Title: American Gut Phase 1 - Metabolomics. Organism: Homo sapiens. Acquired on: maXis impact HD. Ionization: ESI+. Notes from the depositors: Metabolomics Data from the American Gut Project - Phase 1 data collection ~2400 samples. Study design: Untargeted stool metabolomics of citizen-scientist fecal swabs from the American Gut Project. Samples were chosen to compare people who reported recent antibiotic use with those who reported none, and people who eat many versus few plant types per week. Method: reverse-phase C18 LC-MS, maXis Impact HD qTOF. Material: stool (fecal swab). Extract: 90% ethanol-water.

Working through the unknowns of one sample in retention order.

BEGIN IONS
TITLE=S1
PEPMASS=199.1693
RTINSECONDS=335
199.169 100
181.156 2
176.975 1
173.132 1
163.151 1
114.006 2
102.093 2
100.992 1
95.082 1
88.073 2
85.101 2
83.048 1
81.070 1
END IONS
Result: Ion C12H23O2+, likely [M+H]+ of C12H22O2; structure open.

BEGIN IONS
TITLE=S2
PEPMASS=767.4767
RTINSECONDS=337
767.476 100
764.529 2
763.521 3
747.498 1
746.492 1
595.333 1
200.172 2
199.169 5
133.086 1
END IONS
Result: [M+Na]+ of C36H72O15; best candidate, uncertain: CCCCCCCCCC(=O)OCCOCCOCCOCCOCCOCCOCCOCCOCCOCCOCCOCCOCCO.

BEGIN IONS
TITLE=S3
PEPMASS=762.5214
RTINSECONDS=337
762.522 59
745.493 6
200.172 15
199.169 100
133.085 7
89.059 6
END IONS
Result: Likely CCCCCCCCCC(=O)OCCOCCOCCOCCOCCOCCOCCOCCOCCOCCOCCOCCOCCO (C36H72O15, [M+NH4]+). Likely class: Fatty Acyls. Estimated probability 0.73.
Peaks:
89.059 = C4H9O2+ (piece *CCOCCO)
199.169 = C12H23O2+ (piece *CCOC(=O)CCCCCCCCC)
745.493 = C36H73O15+ (loss of NH3)
762.522 = precursor
Possible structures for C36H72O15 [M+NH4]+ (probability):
CCCCCCCCCC(=O)OCCOCCOCCOCCOCCOCCOCCOCCOCCOCCOCCOCCOCCO: 73%
something else: 27%

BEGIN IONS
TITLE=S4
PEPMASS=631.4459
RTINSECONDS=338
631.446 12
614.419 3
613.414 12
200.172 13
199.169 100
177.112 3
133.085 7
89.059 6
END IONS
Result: Fragments with one fitting formula: 89.059 C4H9O2+. Tentative formulas, best first: C40H59N2O4+ 0.43.

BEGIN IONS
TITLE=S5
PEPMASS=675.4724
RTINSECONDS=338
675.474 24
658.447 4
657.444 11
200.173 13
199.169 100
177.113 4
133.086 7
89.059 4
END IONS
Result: [M+NH4]+ of C32H64O13; best candidate, uncertain: CCCCCCCCCC(=O)OCCOCCOCCOCCOCCOCCOCCOCCOCCOCCOCCO. The selected precursor is its M+1 isotope peak. Estimated probability 0.60.

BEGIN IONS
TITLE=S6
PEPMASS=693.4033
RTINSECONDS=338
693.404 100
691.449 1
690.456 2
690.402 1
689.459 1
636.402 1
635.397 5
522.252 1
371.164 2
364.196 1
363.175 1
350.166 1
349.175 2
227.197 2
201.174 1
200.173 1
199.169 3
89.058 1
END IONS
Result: Best ion formula, uncertain: C32H62NaO14+. This ion alone may not settle the call.

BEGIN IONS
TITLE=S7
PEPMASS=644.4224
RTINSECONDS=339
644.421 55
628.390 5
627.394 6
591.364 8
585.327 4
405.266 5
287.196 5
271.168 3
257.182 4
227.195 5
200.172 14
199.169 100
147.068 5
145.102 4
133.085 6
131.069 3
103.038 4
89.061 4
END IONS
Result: Likely CCCCCCCCCC(=O)OCCOCCOCCOCCOCCOCCOCCOCCOCCOCC(=O)O (C30H58O13, [M+NH4]+). Likely class: Carboxylic acids and derivatives. Estimated probability 0.74.
Peaks:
145.102 = C11H13+
199.169 = C12H23O2+ (piece *CCOC(=O)CCCCCCCCC)
627.394 = C30H59O13+ (loss of NH3)
628.390 = C29H58NO13+ (loss of CH4)
644.421 = precursor
Possible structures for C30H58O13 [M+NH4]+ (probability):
CCCCCCCCCC(=O)OCCOCCOCCOCCOCCOCCOCCOCCOCCOCC(=O)O: 74%
something else: 26%

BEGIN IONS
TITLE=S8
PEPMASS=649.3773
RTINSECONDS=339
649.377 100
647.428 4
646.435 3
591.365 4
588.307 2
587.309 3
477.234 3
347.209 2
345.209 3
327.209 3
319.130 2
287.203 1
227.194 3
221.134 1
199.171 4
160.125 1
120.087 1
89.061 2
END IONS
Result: Best ion formula, uncertain: C30H58NaO13+. A better scan would help confirm this.

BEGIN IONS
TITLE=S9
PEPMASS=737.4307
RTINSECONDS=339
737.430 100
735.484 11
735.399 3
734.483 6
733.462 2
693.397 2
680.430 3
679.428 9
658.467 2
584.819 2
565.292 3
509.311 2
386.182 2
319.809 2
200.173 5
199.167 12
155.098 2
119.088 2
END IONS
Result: The ion is C34H66NaO15+. This ion alone may not settle the call.

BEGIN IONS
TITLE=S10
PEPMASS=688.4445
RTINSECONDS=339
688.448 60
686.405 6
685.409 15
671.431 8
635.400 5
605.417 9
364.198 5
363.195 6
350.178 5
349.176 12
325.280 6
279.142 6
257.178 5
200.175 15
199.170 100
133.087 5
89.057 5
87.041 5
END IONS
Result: Best ion formula, uncertain: C32H66NO14+. A better scan would help confirm this. Estimated probability 0.82.
Peaks:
199.170 = C12H23O2+
279.142 = C12H23O7+
363.195 = C24H27O3+
364.198 = C16H30NO8+
635.400 = C32H59O12+ (loss of 2 H2O + NH3)
688.448 = precursor

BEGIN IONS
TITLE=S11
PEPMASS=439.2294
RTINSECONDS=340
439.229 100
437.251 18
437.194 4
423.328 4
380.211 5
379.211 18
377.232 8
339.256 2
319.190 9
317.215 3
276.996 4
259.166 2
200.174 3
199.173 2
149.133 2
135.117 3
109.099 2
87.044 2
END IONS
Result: Best ion formula, uncertain: C21H36NaO8+.

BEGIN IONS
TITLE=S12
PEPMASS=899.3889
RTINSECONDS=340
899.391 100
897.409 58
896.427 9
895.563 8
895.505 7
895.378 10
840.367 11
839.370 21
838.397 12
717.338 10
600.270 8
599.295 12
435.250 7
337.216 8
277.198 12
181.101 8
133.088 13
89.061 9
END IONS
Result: Best ion formula, uncertain: C41H64NaO20+. A better scan would help confirm this.

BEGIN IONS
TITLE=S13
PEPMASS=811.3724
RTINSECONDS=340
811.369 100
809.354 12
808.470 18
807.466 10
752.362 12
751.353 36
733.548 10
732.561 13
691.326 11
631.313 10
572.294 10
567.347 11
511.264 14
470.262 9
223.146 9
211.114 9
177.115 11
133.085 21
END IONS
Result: Best ion formula, uncertain: C38H60NaO17+. Estimated probability 0.57.
Peaks:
470.262 = C26H39NaO6+•
511.264 = C28H40NaO7+
567.347 = C29H52NaO9+
572.294 = C30H45NaO9+•
691.326 = C34H52NaO13+
811.369 = precursor

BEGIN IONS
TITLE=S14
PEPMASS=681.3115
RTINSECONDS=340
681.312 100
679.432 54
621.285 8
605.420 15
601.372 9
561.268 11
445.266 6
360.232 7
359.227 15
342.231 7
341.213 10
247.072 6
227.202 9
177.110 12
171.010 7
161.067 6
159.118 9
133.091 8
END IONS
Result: Best ion formula, uncertain: C32H50NaO14+. A better scan would help confirm this.

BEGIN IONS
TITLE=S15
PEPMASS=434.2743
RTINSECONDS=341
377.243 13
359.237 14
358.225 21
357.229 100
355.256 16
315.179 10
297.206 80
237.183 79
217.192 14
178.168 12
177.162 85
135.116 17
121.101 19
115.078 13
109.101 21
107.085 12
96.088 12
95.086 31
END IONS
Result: The ion is C21H40NO8+. A better scan would help confirm this.

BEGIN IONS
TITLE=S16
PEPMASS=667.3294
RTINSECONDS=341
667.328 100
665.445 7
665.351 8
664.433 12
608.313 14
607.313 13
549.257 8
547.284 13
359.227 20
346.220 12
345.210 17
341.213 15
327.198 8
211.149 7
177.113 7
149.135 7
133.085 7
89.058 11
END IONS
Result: Best ion formula, uncertain: C32H52NaO13+. A better scan would help confirm this.

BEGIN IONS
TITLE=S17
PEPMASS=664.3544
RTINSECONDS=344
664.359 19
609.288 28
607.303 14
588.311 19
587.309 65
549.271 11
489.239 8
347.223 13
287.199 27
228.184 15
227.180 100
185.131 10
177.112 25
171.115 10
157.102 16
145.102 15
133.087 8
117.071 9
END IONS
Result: Best ion formula, uncertain: C31H54NO14+. This ion alone may not settle the call. Estimated probability 0.88.
Peaks:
157.102 = C12H13+
185.131 = C14H17+
227.180 = C17H23+
287.199 = C19H27O2+
347.223 = C24H29NO+•
549.271 = C29H41O10+
664.359 = precursor

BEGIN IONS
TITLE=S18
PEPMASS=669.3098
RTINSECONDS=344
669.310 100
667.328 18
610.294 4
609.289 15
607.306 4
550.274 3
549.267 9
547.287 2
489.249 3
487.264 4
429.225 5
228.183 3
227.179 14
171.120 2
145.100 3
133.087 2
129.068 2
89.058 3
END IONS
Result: Best ion formula, uncertain: C31H50NaO14+. Estimated probability 0.71.
Peaks:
145.100 = C11H13+
227.179 = C17H23+
429.225 = C23H34NaO6+
487.264 = C26H40NaO7+
607.306 = C30H48NaO11+ (loss of CH2O3)
669.310 = precursor

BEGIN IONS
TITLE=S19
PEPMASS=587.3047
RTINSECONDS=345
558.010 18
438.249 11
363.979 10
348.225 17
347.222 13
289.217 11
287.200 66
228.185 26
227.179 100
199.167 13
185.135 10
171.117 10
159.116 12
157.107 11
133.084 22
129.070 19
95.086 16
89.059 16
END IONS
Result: Best ion formula, uncertain: C29H47O12+. A better scan would help confirm this. Estimated probability 0.78.
Peaks:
89.059 = C4H9O2+
95.086 = C7H11+
129.070 = C10H9+
159.116 = C12H15+
171.117 = C13H15+
227.179 = C17H23+
287.200 = C19H27O2+
289.217 = C19H29O2+
347.222 = C21H31O4+

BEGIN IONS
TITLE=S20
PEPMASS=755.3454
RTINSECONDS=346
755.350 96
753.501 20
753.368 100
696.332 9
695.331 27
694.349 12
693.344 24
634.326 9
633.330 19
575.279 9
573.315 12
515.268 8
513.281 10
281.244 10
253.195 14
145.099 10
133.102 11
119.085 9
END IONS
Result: Fragments with one fitting formula: 119.085 C9H11+.

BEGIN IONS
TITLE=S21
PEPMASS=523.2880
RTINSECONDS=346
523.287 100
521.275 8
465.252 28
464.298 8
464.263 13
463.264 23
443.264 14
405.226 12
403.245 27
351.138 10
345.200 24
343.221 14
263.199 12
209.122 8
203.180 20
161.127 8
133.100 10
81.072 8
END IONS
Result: Best ion formula, uncertain: C26H44NaO9+. A better scan would help confirm this.

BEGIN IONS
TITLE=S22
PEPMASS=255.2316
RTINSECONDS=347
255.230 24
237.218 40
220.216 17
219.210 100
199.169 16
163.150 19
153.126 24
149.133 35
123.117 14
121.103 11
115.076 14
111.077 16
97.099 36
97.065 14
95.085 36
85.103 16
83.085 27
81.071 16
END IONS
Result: The ion is C16H31O2+.

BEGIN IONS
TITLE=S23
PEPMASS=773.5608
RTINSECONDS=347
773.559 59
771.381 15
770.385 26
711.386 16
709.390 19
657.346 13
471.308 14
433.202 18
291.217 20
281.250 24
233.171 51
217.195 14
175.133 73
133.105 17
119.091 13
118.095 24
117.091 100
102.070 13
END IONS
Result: Best ion formula, uncertain: C39H81O14+. A better scan would help confirm this.

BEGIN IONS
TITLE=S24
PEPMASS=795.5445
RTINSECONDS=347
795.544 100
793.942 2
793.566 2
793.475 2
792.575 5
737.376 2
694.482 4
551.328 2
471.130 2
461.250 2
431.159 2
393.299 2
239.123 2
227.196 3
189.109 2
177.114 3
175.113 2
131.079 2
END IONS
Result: Best ion formula, uncertain: C39H80NaO14+. This ion alone may not settle the call.

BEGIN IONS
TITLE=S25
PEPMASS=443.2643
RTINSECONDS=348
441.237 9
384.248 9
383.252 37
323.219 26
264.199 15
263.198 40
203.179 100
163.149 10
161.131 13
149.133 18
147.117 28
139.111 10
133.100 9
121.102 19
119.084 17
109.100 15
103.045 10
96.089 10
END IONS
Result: Best ion formula, uncertain: C23H39O8+.
